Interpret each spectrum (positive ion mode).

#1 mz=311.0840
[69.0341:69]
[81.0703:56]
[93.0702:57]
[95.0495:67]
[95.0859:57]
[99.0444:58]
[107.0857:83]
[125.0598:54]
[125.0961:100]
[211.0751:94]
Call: Tentative formulas, best first: C18H16O3P+ (score 0.56, explains 86%); C19H16ClO2+ (score 0.16, explains 86%). If right, neutral C18H15O3P, [M+H]+. If C18H16O3P+: main product ions: 107.0857 C8H11+, 93.0702 C7H9+, 81.0703 C6H9+. Retention time: 164 s.

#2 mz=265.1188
[105.0702:68] (C8H9+)
[111.0443:100] (C6H7O2+)
[119.0857:48] (C9H11+)
[131.0856:44] (C10H11+)
[133.0648:44] (C9H9O+)
[147.0804:71] (C10H11O+)
[159.0804:53] (C11H11O+)
[159.1168:46] (C12H15+)
[175.0753:71] (C11H11O2+ (C2H6N2O2 lost))
[193.0859:94] (C11H13O3+ (C2H4N2O lost))
Call: Likely Phenylacetylglutamine, NC(=O)CCC(NC(=O)Cc1ccccc1)C(=O)O (C13H16N2O4, [M+H]+). Likely class: Carboxylic acids and derivatives. This scan alone may not settle the call. Retention time: 165 s.
Possible structures for C13H16N2O4 [M+H]+ (probability): Phenylacetylglutamine, NC(=O)CCC(NC(=O)Cc1ccccc1)C(=O)O: 0.72; something else: 0.28

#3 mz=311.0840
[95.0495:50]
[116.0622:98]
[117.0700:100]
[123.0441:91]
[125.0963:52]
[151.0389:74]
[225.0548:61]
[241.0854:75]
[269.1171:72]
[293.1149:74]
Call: Tentative formulas, best first: C18H16O3P+ (score 0.48, explains 89%). Low-mass fragments fit 117.0700 C9H9+. Retention time: 168 s.

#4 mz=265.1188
[95.0495:55] (C6H7O+)
[105.0702:75] (C8H9+)
[111.0442:100] (C6H7O2+)
[119.0857:59] (C9H11+)
[145.1012:47] (C11H13+)
[147.0803:72] (C10H11O+)
[159.0804:55] (C11H11O+)
[175.0753:73] (C11H11O2+ (C2H6N2O2 lost))
[193.0859:87] (C11H13O3+ (C2H4N2O lost))
[247.1323:53]
Call: Likely Phenylacetylglutamine, NC(=O)CCC(NC(=O)Cc1ccccc1)C(=O)O (C13H16N2O4, [M+H]+). Likely class: Carboxylic acids and derivatives. This scan alone may not settle the call. Retention time: 169 s.
Possible structures for C13H16N2O4 [M+H]+ (probability): Phenylacetylglutamine, NC(=O)CCC(NC(=O)Cc1ccccc1)C(=O)O: 0.72; something else: 0.28

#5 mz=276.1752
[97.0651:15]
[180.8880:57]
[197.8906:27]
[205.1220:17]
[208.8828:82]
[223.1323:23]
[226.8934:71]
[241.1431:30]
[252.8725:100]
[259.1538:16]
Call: Not annotated. Retention time: 163 s.

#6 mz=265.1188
[95.0495:48] (C6H7O+)
[105.0701:68] (C8H9+)
[111.0442:100] (C6H7O2+)
[119.0856:51] (C9H11+)
[131.0855:41] (C10H11+)
[147.0803:72] (C10H11O+)
[159.0804:50] (C11H11O+)
[159.1167:43] (C12H15+)
[175.0752:71] (C11H11O2+ (C2H6N2O2 lost))
[193.0858:95] (C11H13O3+ (C2H4N2O lost))
Call: Likely Phenylacetylglutamine, NC(=O)CCC(NC(=O)Cc1ccccc1)C(=O)O (C13H16N2O4, [M+H]+). Likely class: Carboxylic acids and derivatives. This scan alone may not settle the call. Retention time: 164 s.
Possible structures for C13H16N2O4 [M+H]+ (probability): Phenylacetylglutamine, NC(=O)CCC(NC(=O)Cc1ccccc1)C(=O)O: 0.72; something else: 0.28

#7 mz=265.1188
[95.0495:47] (C6H7O+)
[105.0702:66] (C8H9+)
[111.0443:100] (C6H7O2+)
[119.0857:51] (C9H11+)
[145.1011:43] (C11H13+)
[147.0804:69] (C10H11O+)
[159.0803:53] (C11H11O+)
[159.1166:47] (C12H15+)
[175.0754:79] (C11H11O2+ (C2H6N2O2 lost))
[193.0860:96] (C11H13O3+ (C2H4N2O lost))
Call: Likely Phenylacetylglutamine, NC(=O)CCC(NC(=O)Cc1ccccc1)C(=O)O (C13H16N2O4, [M+H]+). Likely class: Carboxylic acids and derivatives. This scan alone may not settle the call. Retention time: 166 s.
Possible structures for C13H16N2O4 [M+H]+ (probability): Phenylacetylglutamine, NC(=O)CCC(NC(=O)Cc1ccccc1)C(=O)O: 0.72; something else: 0.28

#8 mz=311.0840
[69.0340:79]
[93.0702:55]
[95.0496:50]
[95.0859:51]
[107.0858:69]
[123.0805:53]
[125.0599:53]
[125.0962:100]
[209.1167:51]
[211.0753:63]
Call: Low-mass fragments fit 107.0858 C8H11+, 95.0859 C7H11+, 93.0702 C7H9+, 69.0340 C4H5O+. Retention time: 164 s.

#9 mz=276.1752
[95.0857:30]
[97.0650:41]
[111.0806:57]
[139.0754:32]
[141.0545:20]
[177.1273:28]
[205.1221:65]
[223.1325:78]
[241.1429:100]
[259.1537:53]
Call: Tentative composition C20H22N+. This spectrum alone may not be enough to confirm it. Some main peaks are unassigned, so the spectrum may be mixed. Retention time: 163 s.

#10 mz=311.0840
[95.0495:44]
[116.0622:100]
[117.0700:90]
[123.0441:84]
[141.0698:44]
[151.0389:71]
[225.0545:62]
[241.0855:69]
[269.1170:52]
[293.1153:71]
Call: Tentative formulas, best first: C18H16O3P+ (score 0.48, explains 89%). Low-mass fragments fit 141.0698 C11H9+, 117.0700 C9H9+. Retention time: 167 s.

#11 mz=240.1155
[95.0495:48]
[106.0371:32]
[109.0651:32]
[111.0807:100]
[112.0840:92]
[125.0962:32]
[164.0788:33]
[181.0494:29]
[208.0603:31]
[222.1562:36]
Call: No confident match or formula. Retention time: 166 s.

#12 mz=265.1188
[95.0495:61] (C6H7O+)
[105.0701:82] (C8H9+)
[111.0442:97] (C6H7O2+)
[119.0857:70] (C9H11+)
[147.0804:84] (C10H11O+)
[159.0804:59] (C11H11O+)
[159.1166:57] (C12H15+)
[175.0753:81] (C11H11O2+ (C2H6N2O2 lost))
[193.0858:100] (C11H13O3+ (C2H4N2O lost))
[247.1324:61]
Call: Likely Phenylacetylglutamine, NC(=O)CCC(NC(=O)Cc1ccccc1)C(=O)O (C13H16N2O4, [M+H]+). Likely class: Carboxylic acids and derivatives. This scan alone may not settle the call. Retention time: 163 s.
Possible structures for C13H16N2O4 [M+H]+ (probability): Phenylacetylglutamine, NC(=O)CCC(NC(=O)Cc1ccccc1)C(=O)O: 0.72; something else: 0.28

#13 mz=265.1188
[95.0496:45] (C6H7O+)
[105.0702:62] (C8H9+)
[111.0443:93] (C6H7O2+)
[119.0857:60] (C9H11+)
[133.0649:43] (C9H9O+)
[147.0805:63] (C10H11O+)
[159.0804:48] (C11H11O+)
[159.1168:48] (C12H15+)
[175.0753:70] (C11H11O2+ (C2H6N2O2 lost))
[193.0860:100] (C11H13O3+ (C2H4N2O lost))
Call: Likely Phenylacetylglutamine, NC(=O)CCC(NC(=O)Cc1ccccc1)C(=O)O (C13H16N2O4, [M+H]+). Likely class: Carboxylic acids and derivatives. This scan alone may not settle the call. Retention time: 166 s.
Possible structures for C13H16N2O4 [M+H]+ (probability): Phenylacetylglutamine, NC(=O)CCC(NC(=O)Cc1ccccc1)C(=O)O: 0.72; something else: 0.28

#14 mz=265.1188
[95.0495:54] (C6H7O+)
[105.0702:70] (C8H9+)
[111.0443:100] (C6H7O2+)
[119.0857:57] (C9H11+)
[145.1011:46] (C11H13+)
[147.0804:67] (C10H11O+)
[159.0804:56] (C11H11O+)
[159.1167:45] (C12H15+)
[175.0753:77] (C11H11O2+ (C2H6N2O2 lost))
[193.0859:99] (C11H13O3+ (C2H4N2O lost))
Call: Likely Phenylacetylglutamine, NC(=O)CCC(NC(=O)Cc1ccccc1)C(=O)O (C13H16N2O4, [M+H]+). Likely class: Carboxylic acids and derivatives. This scan alone may not settle the call. Retention time: 168 s.
Possible structures for C13H16N2O4 [M+H]+ (probability): Phenylacetylglutamine, NC(=O)CCC(NC(=O)Cc1ccccc1)C(=O)O: 0.72; something else: 0.28

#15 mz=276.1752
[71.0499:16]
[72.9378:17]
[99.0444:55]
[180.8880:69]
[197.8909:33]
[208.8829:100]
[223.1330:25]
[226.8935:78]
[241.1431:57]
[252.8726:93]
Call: Low-mass fragments fit 71.0499 C4H7O+. Retention time: 167 s.

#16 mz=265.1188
[95.0495:50] (C6H7O+)
[105.0701:72] (C8H9+)
[111.0442:100] (C6H7O2+)
[119.0856:55] (C9H11+)
[133.0647:43] (C9H9O+)
[147.0803:69] (C10H11O+)
[159.0803:51] (C11H11O+)
[159.1166:44] (C12H15+)
[175.0752:69] (C11H11O2+ (C2H6N2O2 lost))
[193.0858:88] (C11H13O3+ (C2H4N2O lost))
Call: Likely Phenylacetylglutamine, NC(=O)CCC(NC(=O)Cc1ccccc1)C(=O)O (C13H16N2O4, [M+H]+). Likely class: Carboxylic acids and derivatives. This scan alone may not settle the call. Retention time: 163 s.
Possible structures for C13H16N2O4 [M+H]+ (probability): Phenylacetylglutamine, NC(=O)CCC(NC(=O)Cc1ccccc1)C(=O)O: 0.72; something else: 0.28

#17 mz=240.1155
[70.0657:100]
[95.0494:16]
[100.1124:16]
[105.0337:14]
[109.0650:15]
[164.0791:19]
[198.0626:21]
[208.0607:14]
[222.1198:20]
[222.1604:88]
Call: Low-mass fragments fit 100.1124 C6H14N+, 70.0657 C4H8N+. Retention time: 168 s.

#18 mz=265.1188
[95.0495:43] (C6H7O+)
[105.0702:70] (C8H9+)
[111.0443:96] (C6H7O2+)
[119.0857:50] (C9H11+)
[133.0648:42] (C9H9O+)
[145.1011:41] (C11H13+)
[147.0803:67] (C10H11O+)
[159.0804:53] (C11H11O+)
[175.0753:75] (C11H11O2+ (C2H6N2O2 lost))
[193.0859:100] (C11H13O3+ (C2H4N2O lost))
Call: Likely Phenylacetylglutamine, NC(=O)CCC(NC(=O)Cc1ccccc1)C(=O)O (C13H16N2O4, [M+H]+). Likely class: Carboxylic acids and derivatives. This scan alone may not settle the call. Retention time: 165 s.
Possible structures for C13H16N2O4 [M+H]+ (probability): Phenylacetylglutamine, NC(=O)CCC(NC(=O)Cc1ccccc1)C(=O)O: 0.72; something else: 0.28

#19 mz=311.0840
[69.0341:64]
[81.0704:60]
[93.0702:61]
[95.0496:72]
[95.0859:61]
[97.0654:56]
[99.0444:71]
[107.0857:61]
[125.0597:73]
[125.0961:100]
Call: Tentative formulas, best first: C18H16O3P+ (score 0.47, explains 90%); C19H16ClO2+ (score 0.40, explains 90%). Low-mass fragments fit 107.0857 C8H11+, 97.0654 C6H9O+, 95.0859 C7H11+, 93.0702 C7H9+, 81.0704 C6H9+, 69.0341 C4H5O+. Retention time: 165 s.

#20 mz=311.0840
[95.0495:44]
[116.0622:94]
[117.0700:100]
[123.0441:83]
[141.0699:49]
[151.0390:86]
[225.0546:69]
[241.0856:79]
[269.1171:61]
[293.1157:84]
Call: Tentative formulas, best first: C18H16O3P+ (score 0.48, explains 88%). Low-mass fragments fit 141.0699 C11H9+, 117.0700 C9H9+. Retention time: 167 s.

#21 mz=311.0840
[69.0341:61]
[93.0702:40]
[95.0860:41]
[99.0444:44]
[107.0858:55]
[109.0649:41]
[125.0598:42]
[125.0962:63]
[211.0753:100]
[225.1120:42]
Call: Low-mass fragments fit 107.0858 C8H11+, 95.0860 C7H11+, 93.0702 C7H9+, 69.0341 C4H5O+. Retention time: 163 s.

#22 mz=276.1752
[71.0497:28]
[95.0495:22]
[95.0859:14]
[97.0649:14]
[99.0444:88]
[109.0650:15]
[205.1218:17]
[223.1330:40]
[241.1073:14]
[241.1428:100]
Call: Tentative composition C20H22N+. This spectrum alone may not be enough to confirm it. Some main peaks are unassigned, so the spectrum may be mixed. Retention time: 166 s.

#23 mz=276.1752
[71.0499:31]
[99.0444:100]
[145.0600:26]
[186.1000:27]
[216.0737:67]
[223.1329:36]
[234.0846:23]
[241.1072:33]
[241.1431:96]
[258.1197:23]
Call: Low-mass fragments fit 71.0499 C4H7O+. Retention time: 168 s.

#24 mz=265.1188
[95.0496:47] (C6H7O+)
[105.0702:60] (C8H9+)
[111.0443:92] (C6H7O2+)
[119.0858:46] (C9H11+)
[145.1012:42] (C11H13+)
[147.0805:61] (C10H11O+)
[159.0804:50] (C11H11O+)
[159.1168:42] (C12H15+)
[175.0753:67] (C11H11O2+ (C2H6N2O2 lost))
[193.0860:100] (C11H13O3+ (C2H4N2O lost))
Call: Likely Phenylacetylglutamine, NC(=O)CCC(NC(=O)Cc1ccccc1)C(=O)O (C13H16N2O4, [M+H]+). Likely class: Carboxylic acids and derivatives. This scan alone may not settle the call. Retention time: 167 s.
Possible structures for C13H16N2O4 [M+H]+ (probability): Phenylacetylglutamine, NC(=O)CCC(NC(=O)Cc1ccccc1)C(=O)O: 0.72; something else: 0.28

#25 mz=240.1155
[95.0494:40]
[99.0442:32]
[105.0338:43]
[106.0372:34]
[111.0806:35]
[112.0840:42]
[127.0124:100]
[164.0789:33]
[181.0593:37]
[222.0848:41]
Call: No annotation. Retention time: 163 s.

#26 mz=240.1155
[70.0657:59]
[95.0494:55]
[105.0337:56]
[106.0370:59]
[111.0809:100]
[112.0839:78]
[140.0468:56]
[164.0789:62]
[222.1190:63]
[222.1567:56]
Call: Low-mass fragments fit 70.0657 C4H8N+. Retention time: 167 s.

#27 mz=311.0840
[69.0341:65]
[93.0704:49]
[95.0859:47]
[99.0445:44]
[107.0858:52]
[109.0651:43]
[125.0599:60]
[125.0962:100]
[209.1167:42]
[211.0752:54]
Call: Tentative formulas, best first: C18H16O3P+ (score 0.47, explains 90%); C19H16ClO2+ (score 0.40, explains 90%). Low-mass fragments fit 107.0858 C8H11+, 95.0859 C7H11+, 93.0704 C7H9+, 69.0341 C4H5O+. Retention time: 165 s.

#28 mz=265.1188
[95.0495:53] (C6H7O+)
[105.0702:72] (C8H9+)
[111.0443:100] (C6H7O2+)
[119.0857:56] (C9H11+)
[131.0856:45] (C10H11+)
[145.1012:50] (C11H13+)
[147.0804:73] (C10H11O+)
[159.0804:55] (C11H11O+)
[175.0753:67] (C11H11O2+ (C2H6N2O2 lost))
[193.0859:99] (C11H13O3+ (C2H4N2O lost))
Call: Likely Phenylacetylglutamine, NC(=O)CCC(NC(=O)Cc1ccccc1)C(=O)O (C13H16N2O4, [M+H]+). Likely class: Carboxylic acids and derivatives. This scan alone may not settle the call. Retention time: 167 s.
Possible structures for C13H16N2O4 [M+H]+ (probability): Phenylacetylglutamine, NC(=O)CCC(NC(=O)Cc1ccccc1)C(=O)O: 0.72; something else: 0.28

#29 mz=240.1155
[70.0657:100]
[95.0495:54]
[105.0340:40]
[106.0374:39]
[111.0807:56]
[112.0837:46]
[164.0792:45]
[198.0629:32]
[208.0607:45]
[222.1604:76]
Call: Low-mass fragments fit 70.0657 C4H8N+. Retention time: 167 s.

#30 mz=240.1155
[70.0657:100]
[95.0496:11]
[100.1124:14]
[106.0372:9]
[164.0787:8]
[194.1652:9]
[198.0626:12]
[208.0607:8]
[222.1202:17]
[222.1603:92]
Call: Low-mass fragments fit 100.1124 C6H14N+, 70.0657 C4H8N+. Retention time: 169 s.

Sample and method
Source given for the study: chemicals
Acquired on: Q Exactive Plus
Study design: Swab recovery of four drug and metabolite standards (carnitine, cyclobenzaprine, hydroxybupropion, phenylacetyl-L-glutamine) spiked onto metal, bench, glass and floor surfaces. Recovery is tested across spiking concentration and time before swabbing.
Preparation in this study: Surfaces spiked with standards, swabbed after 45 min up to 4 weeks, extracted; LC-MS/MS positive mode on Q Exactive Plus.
This injection: material: cyclobenzaprine; setting: Metal surface; dose: 0.01 uM; time: 10080 min
Dataset: Swabbing Project Massive Documents data
